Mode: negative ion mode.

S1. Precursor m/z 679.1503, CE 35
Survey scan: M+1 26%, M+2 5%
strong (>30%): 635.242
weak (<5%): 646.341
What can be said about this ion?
The ion is C30H31O18-. A better scan would help confirm this. Much of the strong signal is not assigned to this ion. Eluted at 48.8 min.

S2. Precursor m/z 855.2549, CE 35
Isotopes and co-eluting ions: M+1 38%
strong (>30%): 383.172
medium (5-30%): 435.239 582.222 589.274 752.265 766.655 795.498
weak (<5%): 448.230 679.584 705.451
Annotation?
Best ion formula, uncertain: C38H47O22-. A better scan would help confirm this. Eluted at 48.9 min.
Fragment ions: 435.239 C24H35O7-; 383.172 C19H27O8-

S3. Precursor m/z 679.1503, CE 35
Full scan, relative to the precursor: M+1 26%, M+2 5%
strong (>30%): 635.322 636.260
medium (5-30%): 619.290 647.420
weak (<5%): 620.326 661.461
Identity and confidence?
The ion is C30H31O18-. A better scan would help confirm this. Much of the strong signal is not assigned to this ion. Eluted at 48.9 min.

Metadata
Listed for the study as a whole: Petroselinum crispum, blank sample
Mass spectrometer: LTQ-FT (Thermo Fisher Scientific)
Sample: tissue: shoot; cultivar: Paramount; treatment: cultivation shelf grown; organism: Petroselinum crispum
Dataset: LC-MS analysis of parsley
